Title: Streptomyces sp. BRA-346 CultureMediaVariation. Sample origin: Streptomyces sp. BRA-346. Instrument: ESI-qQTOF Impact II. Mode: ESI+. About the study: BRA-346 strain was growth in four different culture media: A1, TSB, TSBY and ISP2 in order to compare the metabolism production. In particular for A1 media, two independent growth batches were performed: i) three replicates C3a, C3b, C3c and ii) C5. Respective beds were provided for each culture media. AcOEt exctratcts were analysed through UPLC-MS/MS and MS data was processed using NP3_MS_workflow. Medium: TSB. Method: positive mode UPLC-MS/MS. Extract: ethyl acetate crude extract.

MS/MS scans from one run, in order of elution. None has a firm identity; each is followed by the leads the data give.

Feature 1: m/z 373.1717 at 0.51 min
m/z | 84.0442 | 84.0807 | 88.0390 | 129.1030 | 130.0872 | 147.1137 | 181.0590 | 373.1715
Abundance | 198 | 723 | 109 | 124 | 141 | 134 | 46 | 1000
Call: [M+H]+ of C15H24N4O7; a weak lead is PyroGlu-Asp-Lys, NCCCCC(NC(=O)C(CC(=O)O)NC(=O)C1CCC(=O)N1)C(=O)O or something close to it. (p = 0.52).
Chance of each structure: PyroGlu-Asp-Lys, NCCCCC(NC(=O)C(CC(=O)O)NC(=O)C1CCC(=O)N1)C(=O)O as [M+H]+ 0.33; Glu-Asp-Lys, NCCCCC(NC(=O)C(CC(=O)O)NC(=O)C(N)CCC(=O)O)C(=O)O as [M+H-H2O]+ 0.03; none of these 0.64
Assigned peaks: 373.1715 precursor; 147.1137 C6H15N2O2+; 130.0872 C6H12NO2+; 129.1030 C6H13N2O+; 88.0390 C3H6NO2+; 84.0807 C5H10N+; 84.0442 C4H6NO+

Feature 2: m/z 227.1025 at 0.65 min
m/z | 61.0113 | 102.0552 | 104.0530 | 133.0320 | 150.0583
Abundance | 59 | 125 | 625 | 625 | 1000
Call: Ion formula C10H15N2O4+; adduct and structure open. This ion alone may not settle the call. Some main peaks are unassigned, so the spectrum may be mixed.

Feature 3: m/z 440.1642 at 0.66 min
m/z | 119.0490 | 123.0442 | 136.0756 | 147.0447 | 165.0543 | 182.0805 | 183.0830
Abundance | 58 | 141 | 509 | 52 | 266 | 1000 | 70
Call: [M+H]+ of C19H25N3O9; a weak lead is Glu-Glu-Tyr, NC(CCC(=O)O)C(=O)NC(CCC(=O)O)C(=O)NC(Cc1ccc(O)cc1)C(=O)O or something close to it. (p = 0.52).
Chance of each structure for C19H25N3O9 [M+H]+: Glu-Glu-Tyr, NC(CCC(=O)O)C(=O)NC(CCC(=O)O)C(=O)NC(Cc1ccc(O)cc1)C(=O)O 0.41; Glu-Tyr-Glu, NC(CCC(=O)O)C(=O)NC(Cc1ccc(O)cc1)C(=O)NC(CCC(=O)O)C(=O)O 0.03; none of these 0.56
Assigned peaks: 182.0805 C9H12NO3+; 165.0543 C9H9O3+; 147.0447 C9H7O2+; 136.0756 C8H10NO+; 123.0442 C7H7O2+; 119.0490 C8H7O+
